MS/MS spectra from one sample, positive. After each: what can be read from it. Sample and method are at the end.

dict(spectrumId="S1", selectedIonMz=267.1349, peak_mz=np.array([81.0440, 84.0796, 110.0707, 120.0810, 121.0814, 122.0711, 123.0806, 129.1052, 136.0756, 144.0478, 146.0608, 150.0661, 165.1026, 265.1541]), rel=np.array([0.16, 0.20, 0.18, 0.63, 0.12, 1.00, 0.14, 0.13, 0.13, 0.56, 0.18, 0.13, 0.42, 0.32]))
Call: Tentative composition C13H19N2O4+. Some main peaks are unassigned, so the spectrum may be mixed. Observed at 0.8 min.

dict(spectrumId="S2", selectedIonMz=231.1713, peak_mz=np.array([69.0680, 70.0642, 72.0800, 74.0592, 84.0449, 84.0796, 86.0957, 87.1004, 116.0705, 117.0728, 118.0858, 129.1031, 132.1025, 184.0843]), rel=np.array([0.02, 0.27, 0.25, 0.02, 0.01, 0.03, 1.00, 0.05, 0.63, 0.03, 0.02, 0.02, 0.03, 0.01]), annotation=["", "C4H8N+", "C4H10N+", "", "", "", "C5H12N+", "", "C5H10NO2+", "", "", "", "", ""])
Call: Tentatively H-Ile-Val-OH, CCC(C)C(N)C(=O)NC(C(=O)O)C(C)C or a related isomer (C11H22N2O3, [M+H]+). Likely class: Carboxylic acids and derivatives. Confidence 0.59. Observed at 0.9 min.
Structure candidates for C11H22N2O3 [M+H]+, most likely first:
- H-Ile-Val-OH, CCC(C)C(N)C(=O)NC(C(=O)O)C(C)C 0.11
- Leucylvaline, CC(C)CC(N)C(=O)NC(C(=O)O)C(C)C 0.09
- not listed 0.80

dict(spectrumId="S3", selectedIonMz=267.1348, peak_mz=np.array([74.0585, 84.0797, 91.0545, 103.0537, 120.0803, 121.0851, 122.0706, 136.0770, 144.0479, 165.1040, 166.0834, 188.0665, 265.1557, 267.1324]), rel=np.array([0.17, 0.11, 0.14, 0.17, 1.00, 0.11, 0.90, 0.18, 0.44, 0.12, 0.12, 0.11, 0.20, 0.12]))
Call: Tentatively H-Thr-Phe-OH, CC(O)C(N)C(=O)NC(Cc1ccccc1)C(=O)O or a related isomer (C13H18N2O4, [M+H]+). Observed at 0.9 min.

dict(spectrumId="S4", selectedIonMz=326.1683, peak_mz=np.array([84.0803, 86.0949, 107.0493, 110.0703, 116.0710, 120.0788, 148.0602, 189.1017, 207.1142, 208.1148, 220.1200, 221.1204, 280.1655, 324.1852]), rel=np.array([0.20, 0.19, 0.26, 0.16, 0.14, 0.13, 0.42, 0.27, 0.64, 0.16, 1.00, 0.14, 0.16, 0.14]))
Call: Small ions: 116.0710 C5H10NO2+, 84.0803 C5H10N+. Commonly read as 84.0803 (lysine or pipecolate immonium), though other structures fit. No confident formula. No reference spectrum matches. Observed at 1.9 min.

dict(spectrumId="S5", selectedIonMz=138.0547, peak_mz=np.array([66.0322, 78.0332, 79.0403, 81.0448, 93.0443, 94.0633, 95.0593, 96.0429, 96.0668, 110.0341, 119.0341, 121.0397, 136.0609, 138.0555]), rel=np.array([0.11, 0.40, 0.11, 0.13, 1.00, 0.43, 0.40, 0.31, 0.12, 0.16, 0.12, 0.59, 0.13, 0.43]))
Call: Tentative composition C7H8NO2+. A better scan would help confirm this. Some main peaks are unassigned, so the spectrum may be mixed. Observed at 0.3 min.

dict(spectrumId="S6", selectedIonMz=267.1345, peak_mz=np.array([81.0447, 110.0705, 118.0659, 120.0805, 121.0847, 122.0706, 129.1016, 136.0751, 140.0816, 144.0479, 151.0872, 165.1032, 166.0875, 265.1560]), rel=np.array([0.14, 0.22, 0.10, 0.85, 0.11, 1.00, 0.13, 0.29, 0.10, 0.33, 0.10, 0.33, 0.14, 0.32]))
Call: Tentative composition C13H19N2O4+. Observed at 0.9 min.

dict(spectrumId="S7", selectedIonMz=231.1710, peak_mz=np.array([69.0681, 70.0644, 72.0800, 73.0836, 74.0592, 84.0804, 86.0957, 87.0989, 116.0699, 117.0727, 118.0854, 120.0796, 132.1011, 229.1559]), rel=np.array([0.03, 0.22, 0.30, 0.01, 0.02, 0.03, 1.00, 0.05, 0.48, 0.05, 0.02, 0.02, 0.05, 0.01]), annotation=["", "C4H8N+", "C4H10N+", "", "", "", "C5H12N+", "", "C5H10NO2+", "", "", "", "C6H14NO2+", ""])
Call: Tentatively H-Ile-Val-OH, CCC(C)C(N)C(=O)NC(C(=O)O)C(C)C or a related isomer (C11H22N2O3, [M+H]+). Confidence 0.59. Observed at 0.9 min.
Structure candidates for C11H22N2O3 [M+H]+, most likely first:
- H-Ile-Val-OH, CCC(C)C(N)C(=O)NC(C(=O)O)C(C)C 0.11
- Leucylvaline, CC(C)CC(N)C(=O)NC(C(=O)O)C(C)C 0.09
- not listed 0.80

dict(spectrumId="S8", selectedIonMz=455.2138, peak_mz=np.array([84.0430, 116.0700, 120.0796, 122.0592, 129.1025, 136.0741, 161.0689, 195.0781, 196.0797, 213.0883, 223.0715, 224.0742, 244.1273, 294.1492]), rel=np.array([0.05, 0.13, 0.09, 0.05, 0.07, 0.05, 0.06, 0.51, 0.13, 0.05, 1.00, 0.11, 0.08, 0.06]), annotation=["", "C5H10NO2+", "", "C7H8NO+", "C6H13N2O+", "", "", "C12H9N3+•", "", "C9H13N2O4+", "C10H11N2O4+", "", "", "C19H20NO2+"])
Call: Tentative composition C20H31N4O8+. The call may need more than this one scan. Confidence 0.65. Observed at 1.3 min.

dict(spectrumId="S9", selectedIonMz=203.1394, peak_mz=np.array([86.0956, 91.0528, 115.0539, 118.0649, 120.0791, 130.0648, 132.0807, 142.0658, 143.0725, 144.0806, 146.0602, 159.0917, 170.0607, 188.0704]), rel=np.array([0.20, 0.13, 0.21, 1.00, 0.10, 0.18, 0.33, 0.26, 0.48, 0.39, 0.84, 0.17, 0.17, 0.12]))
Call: Tentatively Ala-Leu, CC(C)CC(NC(=O)C(C)N)C(=O)O or a related isomer (C9H18N2O3, [M+H]+). Some main peaks are unassigned, so the spectrum may be mixed. Observed at 0.7 min.

dict(spectrumId="S10", selectedIonMz=237.1241, peak_mz=np.array([84.0797, 91.0541, 103.0553, 120.0806, 121.0782, 136.0788, 146.0625, 162.0615, 164.0713, 166.0868, 192.0646, 193.1350, 218.0904, 235.1438]), rel=np.array([0.14, 0.11, 0.09, 1.00, 0.10, 0.11, 0.11, 0.10, 0.11, 0.10, 0.10, 0.13, 0.11, 0.10]), annotation=["C5H10N+", "C7H7+", "C8H7+", "", "", "", "", "", "C9H10NO2+", "C9H12NO2+", "C10H10NO3+", "", "", ""])
Call: Likely formula C12H16N2O3 ([M+H]+, ion C12H17N2O3+). Likely class: Carboxylic acids and derivatives. Confidence 0.72. Observed at 0.8 min.
Structure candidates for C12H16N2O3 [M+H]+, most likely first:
- beta-Ala-Phe, NCCC(=O)NC(Cc1ccccc1)C(=O)O 0.15
- not listed 0.85

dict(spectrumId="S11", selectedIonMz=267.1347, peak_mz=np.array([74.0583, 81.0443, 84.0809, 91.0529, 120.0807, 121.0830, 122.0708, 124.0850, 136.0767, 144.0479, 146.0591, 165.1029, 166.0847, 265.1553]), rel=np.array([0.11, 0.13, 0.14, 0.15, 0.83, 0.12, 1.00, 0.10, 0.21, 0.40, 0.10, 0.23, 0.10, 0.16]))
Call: Tentative composition C13H19N2O4+. Observed at 0.9 min.

dict(spectrumId="S12", selectedIonMz=348.1769, peak_mz=np.array([84.0440, 86.0952, 102.0541, 120.0800, 126.0543, 132.1023, 136.0764, 144.0656, 154.0495, 171.0770, 183.1112, 188.0706, 189.0869, 201.1238]), rel=np.array([0.31, 0.58, 0.42, 0.54, 0.76, 0.39, 0.47, 0.58, 0.53, 0.61, 0.42, 0.77, 1.00, 0.45]), annotation=["C4H6NO+", "", "C4H8NO2+", "", "C6H8NO2+", "C6H14NO2+", "C8H10NO+", "C6H10NO3+", "C7H8NO3+", "C7H11N2O3+", "", "C11H10NO2+", "C7H13N2O4+", "C9H17N2O3+"])
Call: Likely formula C14H25N3O7 ([M+H]+, ion C14H26N3O7+). Confidence 0.93. Observed at 0.8 min.
Structure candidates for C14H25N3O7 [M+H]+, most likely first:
- Ser-Glu-Ile, CCC(C)C(NC(=O)C(CCC(=O)O)NC(=O)C(N)CO)C(=O)O 0.15
- Ser-Glu-Leu, CC(C)CC(NC(=O)C(CCC(=O)O)NC(=O)C(N)CO)C(=O)O 0.07
- not listed 0.78

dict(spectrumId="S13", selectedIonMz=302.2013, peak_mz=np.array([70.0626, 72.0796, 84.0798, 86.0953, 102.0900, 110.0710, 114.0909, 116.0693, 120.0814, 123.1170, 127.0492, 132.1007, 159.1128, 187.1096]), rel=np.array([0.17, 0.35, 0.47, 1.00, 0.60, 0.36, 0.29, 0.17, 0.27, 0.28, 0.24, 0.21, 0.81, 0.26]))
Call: Small ions: 123.1170 C9H15+, 86.0953 C5H12N+, 84.0798 C5H10N+. Commonly read as 86.0953 (leucine or isoleucine immonium), 84.0798 (lysine or pipecolate immonium), though other structures fit. No confident formula. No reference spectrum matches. Observed at 0.7 min.

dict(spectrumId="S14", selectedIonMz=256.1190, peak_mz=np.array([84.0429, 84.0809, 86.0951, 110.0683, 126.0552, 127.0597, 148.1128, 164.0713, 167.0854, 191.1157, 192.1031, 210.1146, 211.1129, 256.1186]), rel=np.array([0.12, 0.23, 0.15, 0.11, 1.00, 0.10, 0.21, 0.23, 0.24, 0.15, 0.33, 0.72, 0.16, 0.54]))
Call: Losses from the precursor: CH2O2 + H2O to 192.1031. Small ions: 148.1128 C10H14N+, 84.0809 C5H10N+. Commonly read as 84.0809 (lysine or pipecolate immonium), though other structures fit. No confident formula. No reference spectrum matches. Observed at 0.6 min.

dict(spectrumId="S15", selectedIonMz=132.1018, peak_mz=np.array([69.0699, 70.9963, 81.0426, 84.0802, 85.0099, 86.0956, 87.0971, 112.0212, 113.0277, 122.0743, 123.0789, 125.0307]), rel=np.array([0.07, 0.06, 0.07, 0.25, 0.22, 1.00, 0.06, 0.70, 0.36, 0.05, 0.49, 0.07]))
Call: Likely formula C6H13NO2 ([M+H]+, ion C6H14NO2+). Some main peaks are unassigned, so the spectrum may be mixed. Observed at 0.3 min.

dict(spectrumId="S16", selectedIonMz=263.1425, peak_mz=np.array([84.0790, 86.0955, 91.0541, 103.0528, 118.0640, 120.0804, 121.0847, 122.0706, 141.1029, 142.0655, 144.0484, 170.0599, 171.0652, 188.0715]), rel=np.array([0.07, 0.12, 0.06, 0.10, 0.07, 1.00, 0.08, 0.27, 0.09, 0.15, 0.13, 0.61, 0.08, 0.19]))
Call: Small ions: 141.1029 C7H13N2O+, 91.0541 C7H7+, 86.0955 C5H12N+. No confident formula. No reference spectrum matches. Observed at 1.7 min.

dict(spectrumId="S17", selectedIonMz=382.2447, peak_mz=np.array([83.0605, 110.0708, 111.0753, 120.0800, 136.0741, 156.0763, 178.1340, 206.1274, 223.1560, 224.1587, 251.1494, 282.1442, 321.1822, 339.1919]), rel=np.array([0.08, 1.00, 0.06, 0.12, 0.10, 0.07, 0.58, 0.13, 0.42, 0.08, 0.14, 0.07, 0.09, 0.09]), annotation=["C4H7N2+", "C5H8N3+", "", "", "", "C6H10N3O2+", "C10H16N3+", "C11H16N3O+", "C11H19N4O+", "", "C12H19N4O2+", "C13H20N3O4+", "C17H25N2O4+", ""])
Call: Tentatively CCC(C)C(NC(=O)C(NC(=O)C(N)Cc1cnc[nH]1)C(C)CC)C(=O)O or a related isomer (C18H31N5O4, [M+H]+). Likely class: Polypeptides. Confidence 0.52. Observed at 1.8 min.
Structure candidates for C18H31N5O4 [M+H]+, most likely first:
- CC(C)CC(NC(=O)C(CC(C)C)NC(=O)C(N)Cc1cnc[nH]1)C(=O)O 0.16
- CCC(C)C(NC(=O)C(CC(C)C)NC(=O)C(N)Cc1cnc[nH]1)C(=O)O 0.08
- CCC(C)C(NC(=O)C(NC(=O)C(N)Cc1cnc[nH]1)C(C)CC)C(=O)O 0.08
- CCC(C)C(NC(=O)C(N)Cc1cnc[nH]1)C(=O)NC(CC(C)C)C(=O)O 0.06
- not listed 0.62

dict(spectrumId="S18", selectedIonMz=237.1245, peak_mz=np.array([84.0791, 91.0539, 107.0482, 110.0681, 117.0585, 119.0493, 120.0803, 121.0829, 149.1062, 150.0689, 175.1235, 193.1354, 218.0911, 235.1440]), rel=np.array([0.11, 0.07, 0.07, 0.09, 0.08, 0.09, 1.00, 0.11, 0.07, 0.08, 0.10, 0.10, 0.07, 0.10]), annotation=["", "C7H7+", "C7H7O+", "", "", "C8H7O+", "", "", "C9H13N2+", "", "C11H15N2+", "", "", ""])
Call: Ion formula C12H17N2O3+; adduct and structure open. A better scan would help confirm this. Confidence 0.95. Observed at 0.8 min.

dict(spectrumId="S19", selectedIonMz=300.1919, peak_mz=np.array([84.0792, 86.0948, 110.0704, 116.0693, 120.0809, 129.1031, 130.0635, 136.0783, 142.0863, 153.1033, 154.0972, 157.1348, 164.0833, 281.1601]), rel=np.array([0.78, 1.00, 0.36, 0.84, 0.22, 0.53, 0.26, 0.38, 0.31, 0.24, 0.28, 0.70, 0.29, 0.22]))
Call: Tentative composition C14H26N3O4+. A better scan would help confirm this. Observed at 1.8 min.

dict(spectrumId="S20", selectedIonMz=279.1347, peak_mz=np.array([84.0442, 84.0795, 91.0535, 110.0706, 116.0701, 119.0486, 120.0807, 123.0784, 129.1008, 136.0756, 146.0605, 175.0883, 200.0758, 279.1382]), rel=np.array([0.06, 0.08, 0.20, 0.11, 0.15, 0.15, 0.14, 0.05, 0.06, 1.00, 0.09, 0.11, 0.05, 0.05]), annotation=["C4H6NO+", "", "C7H7+", "", "C5H10NO2+", "C8H7O+", "", "", "", "C8H10NO+", "C9H8NO+", "", "", ""])
Call: Tentatively tyrosyl-proline, NC(Cc1ccc(O)cc1)C(=O)N1CCCC1C(=O)O or a related isomer (C14H18N2O4, [M+H]+). Likely class: Carboxylic acids and derivatives. Confidence 0.56. Observed at 0.7 min.
Structure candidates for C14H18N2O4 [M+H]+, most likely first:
- tyrosyl-proline, NC(Cc1ccc(O)cc1)C(=O)N1CCCC1C(=O)O 0.42
- prolyltyrosine, O=C(O)C(Cc1ccc(O)cc1)NC(=O)C1CCCN1 0.03
- not listed 0.55

dict(spectrumId="S21", selectedIonMz=246.1458, peak_mz=np.array([72.0803, 84.0441, 84.0804, 86.0957, 96.0799, 98.0233, 100.0758, 110.0229, 113.1078, 120.0801, 124.0382, 141.1027, 166.0880, 183.1149]), rel=np.array([0.32, 1.00, 0.56, 0.58, 0.28, 0.26, 0.38, 0.68, 0.52, 0.49, 0.36, 0.92, 0.64, 0.33]), annotation=["C4H10N+", "C4H6NO+", "C5H10N+", "C5H12N+", "C6H10N+", "C4H4NO2+", "C5H10NO+", "C5H4NO2+", "C6H13N2+", "", "C6H6NO2+", "C7H13N2O+", "", ""])
Call: Tentatively Asn-Leu, CC(C)CC(NC(=O)C(N)CC(N)=O)C(=O)O or a related isomer (C10H19N3O4, [M+H]+). Likely class: Carboxylic acids and derivatives. Confidence 0.54. Observed at 0.4 min.
Structure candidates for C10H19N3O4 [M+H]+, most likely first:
- Asn-Leu, CC(C)CC(NC(=O)C(N)CC(N)=O)C(=O)O 0.54
- not listed 0.46

dict(spectrumId="S22", selectedIonMz=161.1078, peak_mz=np.array([91.0538, 103.0542, 115.0538, 116.0579, 117.0679, 118.0682, 128.0638, 132.0813, 142.0657, 143.0732, 144.0443, 144.0812, 145.0845, 155.0615]), rel=np.array([0.05, 0.04, 0.18, 0.06, 0.21, 0.03, 0.03, 0.03, 0.03, 0.47, 0.08, 1.00, 0.09, 0.13]), annotation=["C7H7+", "C8H7+", "C9H7+", "", "", "", "", "", "", "C10H9N+•", "", "C10H10N+", "", ""])
Call: [M+H]+ of C10H12N2, probably Tryptamine, NCCc1c[nH]c2ccccc12. Likely class: Indoles and derivatives. Confidence 0.83. Observed at 1.2 min.
Structure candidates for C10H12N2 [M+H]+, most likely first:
- Tryptamine, NCCc1c[nH]c2ccccc12 0.83
- not listed 0.17

dict(spectrumId="S23", selectedIonMz=260.1612, peak_mz=np.array([83.0603, 84.0436, 84.0798, 86.0959, 87.0982, 102.0551, 120.0813, 129.0665, 130.0497, 132.1017, 196.1448, 197.1298, 214.1451, 242.1509]), rel=np.array([0.27, 1.00, 0.30, 0.84, 0.10, 0.13, 0.13, 0.20, 0.15, 0.32, 0.19, 0.44, 0.10, 0.31]), annotation=["C4H7N2+", "C4H6NO+", "C5H10N+", "C5H12N+", "", "C4H8NO2+", "", "C5H9N2O2+", "C5H8NO3+", "C6H14NO2+", "C10H18N3O+", "", "", "C11H20N3O3+"])
Call: Tentatively Gln-Leu, CC(C)CC(NC(=O)C(N)CCC(N)=O)C(=O)O or a related isomer (C11H21N3O4, [M+H]+). Likely class: Carboxylic acids and derivatives. Confidence 0.52. Observed at 0.5 min.
Structure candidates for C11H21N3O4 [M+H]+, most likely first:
- Gln-Leu, CC(C)CC(NC(=O)C(N)CCC(N)=O)C(=O)O 0.52
- Gln-Ile, CCC(C)C(NC(=O)C(N)CCC(N)=O)C(=O)O 0.05
- not listed 0.43

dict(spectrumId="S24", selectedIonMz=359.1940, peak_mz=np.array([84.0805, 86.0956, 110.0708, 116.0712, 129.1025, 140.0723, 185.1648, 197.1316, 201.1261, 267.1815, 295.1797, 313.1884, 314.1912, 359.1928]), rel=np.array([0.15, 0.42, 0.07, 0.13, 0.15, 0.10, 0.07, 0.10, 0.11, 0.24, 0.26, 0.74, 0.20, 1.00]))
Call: Losses from the precursor: CH2O2 to 313.1884. Small ions: 116.0712 C5H10NO2+, 110.0708 C5H8N3+, 86.0956 C5H12N+, 84.0805 C5H10N+. Commonly read as 86.0956 (leucine or isoleucine immonium), 84.0805 (lysine or pipecolate immonium), though other structures fit. No confident formula. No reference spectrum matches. Observed at 1.0 min.

dict(spectrumId="S25", selectedIonMz=237.1239, peak_mz=np.array([84.0805, 103.0538, 107.0491, 110.0707, 120.0803, 134.0956, 146.0618, 148.1146, 170.9160, 175.1219, 192.0653, 193.1328, 218.0932, 235.1465]), rel=np.array([0.12, 0.08, 0.16, 0.09, 1.00, 0.09, 0.11, 0.10, 0.08, 0.10, 0.11, 0.21, 0.14, 0.09]), annotation=["C5H10N+", "C8H7+", "C7H7O+", "", "", "C9H12N+", "", "", "", "C11H15N2+", "C10H10NO3+", "C11H17N2O+", "", ""])
Call: Likely formula C12H16N2O3 ([M+H]+, ion C12H17N2O3+). Confidence 0.73. Observed at 0.8 min.

dict(spectrumId="S26", selectedIonMz=347.1940, peak_mz=np.array([72.0803, 84.0427, 84.0798, 86.0952, 105.0663, 126.0547, 132.1012, 136.0751, 141.1017, 155.1171, 173.1314, 183.1148, 185.1647, 201.1249]), rel=np.array([0.27, 0.27, 0.22, 1.00, 0.22, 0.29, 0.33, 0.50, 0.27, 0.22, 0.21, 0.29, 0.27, 0.65]), annotation=["C4H10N+", "", "C5H10N+", "", "C3H9N2O2+", "C6H8NO2+", "C6H14NO2+", "C8H10NO+", "C7H13N2O+", "C8H15N2O+", "", "", "C10H21N2O+", "C12H15N3+•"])
Call: Tentative composition C14H27N4O6+. Confidence 0.59. Observed at 0.6 min.

dict(spectrumId="S27", selectedIonMz=217.1552, peak_mz=np.array([70.0650, 72.0799, 74.0592, 84.0803, 110.0690, 116.0698, 118.0851, 119.0356, 120.0792, 129.1047, 130.0856, 136.0610, 148.0614, 160.0608]), rel=np.array([0.16, 0.76, 0.10, 0.28, 0.08, 0.20, 0.07, 0.12, 0.06, 0.06, 0.10, 0.08, 1.00, 0.19]), annotation=["C4H8N+", "C4H10N+", "C3H8NO+", "C5H10N+", "", "C5H10NO2+", "C5H12NO2+", "", "", "", "C6H12NO2+", "", "", ""])
Call: Likely formula C10H20N2O3 ([M+H]+, ion C10H21N2O3+). Likely class: Carboxylic acids and derivatives. Confidence 0.75. Observed at 0.4 min.

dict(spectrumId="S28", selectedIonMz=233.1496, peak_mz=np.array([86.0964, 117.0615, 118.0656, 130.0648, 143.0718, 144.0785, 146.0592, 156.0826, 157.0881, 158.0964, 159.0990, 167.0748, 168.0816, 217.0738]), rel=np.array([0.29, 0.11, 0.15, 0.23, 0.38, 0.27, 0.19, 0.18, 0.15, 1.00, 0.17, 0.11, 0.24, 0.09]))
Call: Small ions: 86.0964 C5H12N+. Commonly read as 86.0964 (leucine or isoleucine immonium), though other structures fit. No confident formula. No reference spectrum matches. Observed at 1.9 min.

dict(spectrumId="S29", selectedIonMz=231.1710, peak_mz=np.array([69.0690, 70.0641, 72.0792, 74.0593, 84.0795, 86.0957, 87.0996, 116.0702, 129.1022, 130.0658, 130.0880, 132.1020, 200.0732, 215.0926]), rel=np.array([0.13, 0.11, 0.06, 0.06, 0.06, 1.00, 0.05, 0.20, 0.03, 0.03, 0.04, 0.03, 0.03, 0.11]), annotation=["C5H9+", "C4H8N+", "", "C3H8NO+", "", "C5H12N+", "", "C5H10NO2+", "", "", "", "", "", ""])
Call: Tentatively H-Ile-Val-OH, CCC(C)C(N)C(=O)NC(C(=O)O)C(C)C or a related isomer (C11H22N2O3, [M+H]+). Confidence 0.57. Observed at 0.7 min.
Structure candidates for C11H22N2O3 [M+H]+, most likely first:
- H-Ile-Val-OH, CCC(C)C(N)C(=O)NC(C(=O)O)C(C)C 0.11
- Leucylvaline, CC(C)CC(N)C(=O)NC(C(=O)O)C(C)C 0.09
- not listed 0.80

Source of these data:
Sample origin: Homo sapiens
Mass spectrometer: maXis
This injection: material: homogenized human fecal material; method: positive polarity, maXis Q-TOF
Project: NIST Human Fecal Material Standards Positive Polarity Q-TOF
